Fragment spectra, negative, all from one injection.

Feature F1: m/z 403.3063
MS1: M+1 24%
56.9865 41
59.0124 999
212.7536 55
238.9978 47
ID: Best ion formula, uncertain: C22H43O6-. Retention 2.6 min. Collision energy 32.5.

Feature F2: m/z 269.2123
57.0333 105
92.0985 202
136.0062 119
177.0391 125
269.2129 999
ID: Best ion formula, uncertain: C16H29O3-. The spectrum may be mixed. Retention 2.8 min. Collision energy 32.5.

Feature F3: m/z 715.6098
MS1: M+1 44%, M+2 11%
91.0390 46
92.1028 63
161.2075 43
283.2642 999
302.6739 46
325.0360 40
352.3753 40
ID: Best ion formula, uncertain: C42H83O8-. This scan alone may not settle the call. Confidence 0.88. Retention 2.7 min. Collision energy 32.5.
Fragment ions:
- 283.2642 C18H35O2-
- 91.0390 C3H7O3-

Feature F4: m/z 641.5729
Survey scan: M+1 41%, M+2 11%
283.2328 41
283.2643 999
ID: Best ion formula, uncertain: C39H77O6-. Confidence 0.75. Retention 2.9 min. Collision energy 32.5.
Fragment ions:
- 283.2643 C18H35O2-

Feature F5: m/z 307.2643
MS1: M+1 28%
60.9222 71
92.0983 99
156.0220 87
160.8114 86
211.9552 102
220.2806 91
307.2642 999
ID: Best ion formula, uncertain: C20H35O2-. Retention 2.7 min. Collision energy 32.5.

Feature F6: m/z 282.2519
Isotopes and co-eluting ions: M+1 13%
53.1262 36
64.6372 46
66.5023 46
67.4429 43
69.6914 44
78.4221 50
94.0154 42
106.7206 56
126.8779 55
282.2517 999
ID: Best ion formula, uncertain: C18H33O2-. What was isolated is the M+1 isotope of that ion. Retention 2.7 min. Collision energy 32.5.

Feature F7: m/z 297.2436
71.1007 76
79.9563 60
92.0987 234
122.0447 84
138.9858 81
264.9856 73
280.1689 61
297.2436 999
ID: Best ion formula, uncertain: C18H33O3-. The spectrum may be mixed. Retention 2.9 min. Collision energy 32.5.

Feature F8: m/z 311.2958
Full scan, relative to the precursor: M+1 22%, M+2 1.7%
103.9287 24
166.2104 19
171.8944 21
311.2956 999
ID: Composition C20H39O2-; not identified further. Retention 3.0 min. Collision energy 32.5.

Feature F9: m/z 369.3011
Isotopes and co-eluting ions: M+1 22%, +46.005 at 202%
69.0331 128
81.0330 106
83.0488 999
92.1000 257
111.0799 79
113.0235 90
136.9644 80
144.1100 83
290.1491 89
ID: Ion C22H41O4-, likely [M-H]- of C22H42O4; structure open. Retention 2.7 min. Collision energy 32.5.

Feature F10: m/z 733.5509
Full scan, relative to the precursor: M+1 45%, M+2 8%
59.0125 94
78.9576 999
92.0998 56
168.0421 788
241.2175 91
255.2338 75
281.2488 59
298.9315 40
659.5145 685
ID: Composition C39H78N2O8P-; not identified further. Confidence 0.99. Retention 3.0 min. Collision energy 32.5.
Fragment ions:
- 659.5145 C36H72N2O6P- loss of C3H6O2
- 281.2488 C18H33O2-
- 255.2338 C16H31O2-
- 241.2175 C15H29O2-
- 168.0421 C4H11NO4P-

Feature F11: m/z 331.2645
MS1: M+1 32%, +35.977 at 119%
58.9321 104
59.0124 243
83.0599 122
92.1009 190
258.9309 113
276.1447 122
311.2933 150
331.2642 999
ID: Best ion formula, uncertain: C22H35O2-. Retention 2.7 min. Collision energy 32.5.

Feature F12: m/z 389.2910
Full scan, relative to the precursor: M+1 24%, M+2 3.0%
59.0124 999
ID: Best ion formula, uncertain: C21H41O6-. This scan alone may not settle the call. Retention 2.8 min. Collision energy 32.5.

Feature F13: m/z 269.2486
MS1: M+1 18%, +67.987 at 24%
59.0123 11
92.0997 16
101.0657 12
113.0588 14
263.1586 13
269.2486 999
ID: Best ion formula, uncertain: C17H33O2-. Retention 2.7 min. Collision energy 32.5.

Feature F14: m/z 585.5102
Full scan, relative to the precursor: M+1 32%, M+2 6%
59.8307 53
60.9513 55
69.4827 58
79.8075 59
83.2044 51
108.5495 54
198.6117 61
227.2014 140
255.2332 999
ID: Ion C35H69O6-, likely [M+CH3COO]- of C33H66O4; structure open. Class: Glycerolipids. Confidence 0.76. Retention 2.7 min. Collision energy 32.5.
Fragment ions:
- 255.2332 C16H31O2-
- 227.2014 C14H27O2-

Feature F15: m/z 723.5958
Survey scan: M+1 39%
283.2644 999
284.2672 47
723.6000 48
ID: Tentative formulas, best first: C47H79O5-, score 0.10. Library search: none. Retention 2.7 min. Collision energy 32.5.

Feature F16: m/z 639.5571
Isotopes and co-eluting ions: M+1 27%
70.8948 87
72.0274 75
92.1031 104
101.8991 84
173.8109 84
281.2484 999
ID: Best ion formula, uncertain: C39H75O6-. Retention 2.7 min. Collision energy 32.5.
Fragment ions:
- 281.2484 C18H33O2-

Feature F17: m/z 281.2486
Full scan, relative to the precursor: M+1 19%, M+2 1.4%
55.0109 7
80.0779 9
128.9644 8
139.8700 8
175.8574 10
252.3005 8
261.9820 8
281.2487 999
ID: Best ion formula, uncertain: C18H33O2-. Possibly formed in the source. Retention 2.8 min. Collision energy 32.5.

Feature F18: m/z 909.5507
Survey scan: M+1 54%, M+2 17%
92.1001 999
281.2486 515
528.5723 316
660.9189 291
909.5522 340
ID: Best ion formula, uncertain: C49H82O13P-. Much of the strong signal is not assigned to this ion. Retention 2.9 min. Collision energy 32.5.

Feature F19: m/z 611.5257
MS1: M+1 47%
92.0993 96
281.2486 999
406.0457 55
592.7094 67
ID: Best ion formula, uncertain: C37H71O6-. Retention 2.6 min. Collision energy 32.5.
Fragment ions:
- 281.2486 C18H33O2-

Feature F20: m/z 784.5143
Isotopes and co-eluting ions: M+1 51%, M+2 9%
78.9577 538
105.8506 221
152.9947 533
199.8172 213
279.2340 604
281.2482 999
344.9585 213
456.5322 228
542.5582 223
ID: Composition C42H75NO10P-; not identified further. This scan alone may not settle the call. Retention 3.0 min. Collision energy 32.5.

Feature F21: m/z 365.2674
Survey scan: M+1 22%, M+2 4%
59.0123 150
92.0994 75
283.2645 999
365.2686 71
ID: Best ion formula, uncertain: C20H38NaO4-. Another ion of the same compound would help confirm this. Confidence 0.71. Retention 2.8 min. Collision energy 32.5.
Fragment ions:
- 365.2686 precursor
- 283.2645 C18H35O2- loss of C2H3NaO2

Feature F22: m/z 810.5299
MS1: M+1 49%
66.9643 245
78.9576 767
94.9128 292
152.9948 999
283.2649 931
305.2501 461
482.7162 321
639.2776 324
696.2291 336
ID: Probably PS 38:4, C44H78NO10P, as [M-H]-. Retention 3.0 min. Collision energy 32.5.

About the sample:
Organism or sample type: Homo sapiens
Instrument: Thermo Q Exactive Orbitrap
Strain: A375
Method: negative ion mode, C18 reversed phase
Material: melanoma cells
Extract: methanol
This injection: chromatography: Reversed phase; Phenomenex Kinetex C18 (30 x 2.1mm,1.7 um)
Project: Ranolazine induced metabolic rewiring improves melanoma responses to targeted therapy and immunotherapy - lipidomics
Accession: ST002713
